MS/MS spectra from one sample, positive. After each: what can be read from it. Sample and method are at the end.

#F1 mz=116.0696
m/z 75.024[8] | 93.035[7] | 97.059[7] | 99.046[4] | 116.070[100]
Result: Ion formula C5H10NO2+; adduct and structure open. This scan alone may not settle the call. Eluted at 28 s.

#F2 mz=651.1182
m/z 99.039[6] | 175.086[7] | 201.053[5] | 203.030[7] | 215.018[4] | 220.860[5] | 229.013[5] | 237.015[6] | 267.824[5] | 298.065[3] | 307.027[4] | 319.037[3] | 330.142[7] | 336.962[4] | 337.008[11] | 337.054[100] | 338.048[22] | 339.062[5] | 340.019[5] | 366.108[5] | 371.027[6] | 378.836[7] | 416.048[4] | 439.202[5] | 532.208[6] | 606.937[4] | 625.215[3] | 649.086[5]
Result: Fragment formulas: 371.027 C7H15O17+, 203.030 C9H8NaO4+. Ion formula probably C26H28NaO18+. (p = 0.58). Eluted at 97 s.

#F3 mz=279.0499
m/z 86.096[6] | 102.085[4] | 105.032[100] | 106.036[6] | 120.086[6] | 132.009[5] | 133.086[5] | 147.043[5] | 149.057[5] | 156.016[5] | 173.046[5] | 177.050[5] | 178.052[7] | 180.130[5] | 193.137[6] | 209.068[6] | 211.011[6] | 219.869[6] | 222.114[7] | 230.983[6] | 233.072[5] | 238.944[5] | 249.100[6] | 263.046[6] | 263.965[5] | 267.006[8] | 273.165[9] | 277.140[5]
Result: Ion formula probably C13H11O7+. Some main peaks are unassigned, so the spectrum may be mixed. Eluted at 98 s.

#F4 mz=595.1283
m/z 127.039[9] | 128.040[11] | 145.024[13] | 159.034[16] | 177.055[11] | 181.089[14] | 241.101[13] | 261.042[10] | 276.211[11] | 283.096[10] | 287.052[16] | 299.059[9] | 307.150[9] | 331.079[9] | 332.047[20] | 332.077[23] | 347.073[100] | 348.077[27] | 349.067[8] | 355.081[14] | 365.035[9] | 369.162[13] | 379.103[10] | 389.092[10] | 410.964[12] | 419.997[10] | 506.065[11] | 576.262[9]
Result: Fragments: 355.081 C19H15O7+, 347.073 C17H15O8+, 287.052 C15H11O6+. Ion formula probably C26H27O16+. (p = 0.88). Eluted at 183 s.

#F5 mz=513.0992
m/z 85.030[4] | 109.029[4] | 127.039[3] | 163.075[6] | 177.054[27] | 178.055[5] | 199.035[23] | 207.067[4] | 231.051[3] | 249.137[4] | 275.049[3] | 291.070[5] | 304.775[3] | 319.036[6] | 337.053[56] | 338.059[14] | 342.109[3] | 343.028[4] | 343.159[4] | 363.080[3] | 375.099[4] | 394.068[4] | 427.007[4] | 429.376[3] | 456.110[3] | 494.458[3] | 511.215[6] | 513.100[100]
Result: Ion C23H22NaO12+, likely [M+Na]+ of C23H22O12; structure open. (p = 0.86). Eluted at 193 s.
Candidates for C23H22O12 [M+Na]+, with the chance of each: O=C(OCC1OC(Oc2ccc(O)c3cccc(O)c23)C(O)C(O)C1O)c1cc(O)c(O)c(O)c1, p=0.08; O=C(OC1C(Oc2ccc(O)c3cccc(O)c23)OC(CO)C(O)C1O)c1cc(O)c(O)c(O)c1 (in silico), p=0.05; O=C(OCC1OC(Oc2cc(O)c3cccc(O)c3c2)C(O)C(O)C1O)c1cc(O)c(O)c(O)c1, p=0.03; something else, p=0.84

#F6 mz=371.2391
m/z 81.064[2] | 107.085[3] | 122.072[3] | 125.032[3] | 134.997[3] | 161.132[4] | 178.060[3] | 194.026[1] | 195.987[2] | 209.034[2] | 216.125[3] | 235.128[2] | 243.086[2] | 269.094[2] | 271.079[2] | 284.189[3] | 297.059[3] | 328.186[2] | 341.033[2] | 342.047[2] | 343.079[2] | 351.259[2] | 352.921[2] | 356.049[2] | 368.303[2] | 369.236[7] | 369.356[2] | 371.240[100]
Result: No confident formula. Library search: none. Eluted at 328 s.

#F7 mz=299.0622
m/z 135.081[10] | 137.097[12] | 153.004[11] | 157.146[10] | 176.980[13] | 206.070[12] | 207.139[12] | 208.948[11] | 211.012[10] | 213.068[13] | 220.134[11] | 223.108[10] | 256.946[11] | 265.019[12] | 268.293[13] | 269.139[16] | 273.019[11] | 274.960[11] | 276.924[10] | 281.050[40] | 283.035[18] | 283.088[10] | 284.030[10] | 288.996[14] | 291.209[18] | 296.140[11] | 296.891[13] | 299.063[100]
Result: Losses from the precursor: H2O to 281.050, C6H10O4 to 153.004. No confident formula. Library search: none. Eluted at 475 s.

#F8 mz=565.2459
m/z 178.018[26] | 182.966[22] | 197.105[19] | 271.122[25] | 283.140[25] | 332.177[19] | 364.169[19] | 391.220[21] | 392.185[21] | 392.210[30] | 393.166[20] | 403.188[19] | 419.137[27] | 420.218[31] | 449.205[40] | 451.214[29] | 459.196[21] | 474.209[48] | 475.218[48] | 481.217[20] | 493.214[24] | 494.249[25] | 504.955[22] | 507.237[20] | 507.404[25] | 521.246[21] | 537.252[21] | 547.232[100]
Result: Losses from the precursor: H2O to 547.232, CO to 537.252. No confident formula. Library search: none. Eluted at 485 s.

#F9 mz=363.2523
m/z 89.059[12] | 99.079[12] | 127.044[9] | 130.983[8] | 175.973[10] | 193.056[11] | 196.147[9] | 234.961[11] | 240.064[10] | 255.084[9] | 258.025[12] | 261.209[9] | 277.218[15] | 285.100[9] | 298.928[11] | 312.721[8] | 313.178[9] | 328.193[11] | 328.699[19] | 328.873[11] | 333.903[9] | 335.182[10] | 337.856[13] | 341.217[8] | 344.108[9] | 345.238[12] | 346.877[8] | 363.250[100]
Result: Ion formula probably C22H35O4+. Eluted at 491 s.

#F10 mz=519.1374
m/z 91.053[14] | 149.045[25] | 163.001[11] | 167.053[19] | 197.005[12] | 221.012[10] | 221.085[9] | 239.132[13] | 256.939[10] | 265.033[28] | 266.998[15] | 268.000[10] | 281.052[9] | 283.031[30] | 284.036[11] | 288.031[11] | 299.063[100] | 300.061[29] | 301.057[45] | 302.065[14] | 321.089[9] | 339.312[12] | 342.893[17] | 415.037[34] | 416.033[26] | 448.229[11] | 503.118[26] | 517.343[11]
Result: Likely siloxane background ion. This scan alone may not settle the call. (p = 0.93). Eluted at 620 s.

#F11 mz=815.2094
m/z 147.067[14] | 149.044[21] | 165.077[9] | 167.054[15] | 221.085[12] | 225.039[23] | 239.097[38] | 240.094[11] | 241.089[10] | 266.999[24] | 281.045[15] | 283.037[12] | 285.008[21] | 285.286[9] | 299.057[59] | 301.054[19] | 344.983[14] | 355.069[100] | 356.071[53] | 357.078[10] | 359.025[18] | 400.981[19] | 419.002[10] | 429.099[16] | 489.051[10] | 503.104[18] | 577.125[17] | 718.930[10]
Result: Likely siloxane background ion. (p = 0.95). Eluted at 803 s.

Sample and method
Organism: Citrus sinensis
Mass spectrometer: maXis 4G
Preparation in this study: Leaf tissue extracted with ethanol; LC-MS on a maXis 4G QTOF, plate-based runs with ethanol blanks and pooled QC injections.
Material: leaf
Extract: ethanol
Strain: Valencia orange
Dataset: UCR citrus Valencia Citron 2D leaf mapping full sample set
